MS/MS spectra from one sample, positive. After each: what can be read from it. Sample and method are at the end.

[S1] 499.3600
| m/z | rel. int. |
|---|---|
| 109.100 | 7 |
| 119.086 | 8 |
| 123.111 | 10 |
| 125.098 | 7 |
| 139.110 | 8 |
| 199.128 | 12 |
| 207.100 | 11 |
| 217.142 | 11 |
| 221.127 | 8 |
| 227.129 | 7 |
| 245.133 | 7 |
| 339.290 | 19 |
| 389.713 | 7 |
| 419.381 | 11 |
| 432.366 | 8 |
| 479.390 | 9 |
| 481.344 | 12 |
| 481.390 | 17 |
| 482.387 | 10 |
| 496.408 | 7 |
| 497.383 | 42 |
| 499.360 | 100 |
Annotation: By mass alone: 109.100 C8H13+. No formula scored well. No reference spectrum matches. Retention time: 8.1 min.

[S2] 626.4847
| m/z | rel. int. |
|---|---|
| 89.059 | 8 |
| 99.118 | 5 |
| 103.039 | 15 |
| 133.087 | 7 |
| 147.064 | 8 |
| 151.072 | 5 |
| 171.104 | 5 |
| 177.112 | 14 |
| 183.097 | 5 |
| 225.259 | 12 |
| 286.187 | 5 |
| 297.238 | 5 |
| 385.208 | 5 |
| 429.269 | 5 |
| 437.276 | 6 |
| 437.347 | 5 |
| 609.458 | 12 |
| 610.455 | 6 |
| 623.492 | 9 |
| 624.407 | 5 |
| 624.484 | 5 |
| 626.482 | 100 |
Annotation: Best ion formula, uncertain: C32H68NO10+. Retention time: 8.0 min.

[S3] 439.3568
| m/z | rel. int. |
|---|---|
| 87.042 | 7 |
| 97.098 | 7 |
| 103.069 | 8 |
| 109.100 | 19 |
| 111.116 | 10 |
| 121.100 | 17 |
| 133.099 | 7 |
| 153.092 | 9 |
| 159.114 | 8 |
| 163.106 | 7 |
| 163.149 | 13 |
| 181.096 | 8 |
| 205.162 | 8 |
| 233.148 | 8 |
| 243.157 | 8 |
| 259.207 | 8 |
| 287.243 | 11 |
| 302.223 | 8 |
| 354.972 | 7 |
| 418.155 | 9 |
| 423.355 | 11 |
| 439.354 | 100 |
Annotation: Best ion formula, uncertain: C30H47O2+. Retention time: 8.4 min.

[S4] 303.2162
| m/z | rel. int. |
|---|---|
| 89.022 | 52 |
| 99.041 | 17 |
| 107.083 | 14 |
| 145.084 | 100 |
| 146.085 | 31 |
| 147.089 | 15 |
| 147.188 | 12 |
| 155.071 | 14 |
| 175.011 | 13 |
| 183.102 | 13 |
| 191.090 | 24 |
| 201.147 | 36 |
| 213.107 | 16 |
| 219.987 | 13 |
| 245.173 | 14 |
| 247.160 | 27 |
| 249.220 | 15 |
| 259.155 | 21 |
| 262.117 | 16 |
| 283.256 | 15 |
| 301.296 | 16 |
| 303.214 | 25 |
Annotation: Best ion formula, uncertain: C16H31O5+. Retention time: 7.6 min.

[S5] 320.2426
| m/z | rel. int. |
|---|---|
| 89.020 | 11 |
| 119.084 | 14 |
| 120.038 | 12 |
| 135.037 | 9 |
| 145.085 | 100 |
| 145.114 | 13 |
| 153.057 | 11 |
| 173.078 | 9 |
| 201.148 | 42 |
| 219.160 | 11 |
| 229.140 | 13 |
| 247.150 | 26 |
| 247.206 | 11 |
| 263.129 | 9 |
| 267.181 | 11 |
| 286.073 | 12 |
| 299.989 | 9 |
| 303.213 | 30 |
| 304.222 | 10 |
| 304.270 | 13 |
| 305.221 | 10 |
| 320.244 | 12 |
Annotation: Neutral losses: NH3 to 303.213. No formula scored well. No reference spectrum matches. Retention time: 7.8 min.

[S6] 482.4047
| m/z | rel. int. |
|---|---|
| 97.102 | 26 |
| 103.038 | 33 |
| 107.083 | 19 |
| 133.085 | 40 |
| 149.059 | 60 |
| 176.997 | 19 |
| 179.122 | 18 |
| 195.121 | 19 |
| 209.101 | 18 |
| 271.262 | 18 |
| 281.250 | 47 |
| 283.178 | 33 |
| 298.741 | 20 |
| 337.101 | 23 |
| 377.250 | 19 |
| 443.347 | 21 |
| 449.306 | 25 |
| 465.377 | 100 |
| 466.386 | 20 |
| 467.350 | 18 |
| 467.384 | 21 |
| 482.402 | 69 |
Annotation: Best ion formula, uncertain: C25H56NO7+. This spectrum alone may not be enough to confirm it. Retention time: 7.6 min.

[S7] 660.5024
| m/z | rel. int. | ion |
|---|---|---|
| 97.100 | 21 | C7H13+ |
| 125.094 | 30 |  |
| 171.099 | 37 |  |
| 203.128 | 17 | C10H19O4+ |
| 227.126 | 57 | C12H19O4+ |
| 233.076 | 25 |  |
| 245.136 | 42 | C12H21O5+ |
| 275.201 | 24 | C18H27O2+ |
| 309.211 | 17 |  |
| 313.274 | 45 | C19H37O3+ |
| 369.227 | 100 |  |
| 387.237 | 86 | C20H35O7+ |
| 388.238 | 18 |  |
| 455.376 | 37 |  |
| 483.366 | 49 | C28H51O6+ |
| 484.376 | 17 |  |
| 625.464 | 79 | C36H65O8+ (H2O + NH3 lost) |
| 626.466 | 33 |  |
| 643.474 | 31 | C36H67O9+ (NH3 lost) |
| 657.483 | 27 |  |
| 658.429 | 32 |  |
| 658.504 | 32 |  |
Annotation: C36H70NO9+; most likely C36H66O9 as [M+NH4]+. No structure assigned. (p = 0.87). Retention time: 8.4 min.

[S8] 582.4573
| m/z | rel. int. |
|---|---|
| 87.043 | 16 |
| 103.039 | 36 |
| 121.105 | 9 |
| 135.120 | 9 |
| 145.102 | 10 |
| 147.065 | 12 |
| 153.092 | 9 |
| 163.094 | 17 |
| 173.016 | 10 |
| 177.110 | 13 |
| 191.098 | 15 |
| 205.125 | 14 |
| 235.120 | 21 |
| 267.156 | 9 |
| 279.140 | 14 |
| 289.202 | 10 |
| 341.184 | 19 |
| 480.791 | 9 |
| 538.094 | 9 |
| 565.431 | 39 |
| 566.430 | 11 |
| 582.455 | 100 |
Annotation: By mass alone: 103.039 C4H7O3+, 87.043 C4H7O2+. No formula scored well. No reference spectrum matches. Retention time: 8.0 min.

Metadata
Species: Homo sapiens
Instrument: maXis
Preparation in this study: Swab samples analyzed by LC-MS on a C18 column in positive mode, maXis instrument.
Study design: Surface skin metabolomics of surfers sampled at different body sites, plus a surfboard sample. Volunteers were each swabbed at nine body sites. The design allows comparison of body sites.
Material: skin swab, navel
Method: C18 column, positive mode, maXis
Data set: Surferbiome London
Keywords: surferbiome, american gut
Accession: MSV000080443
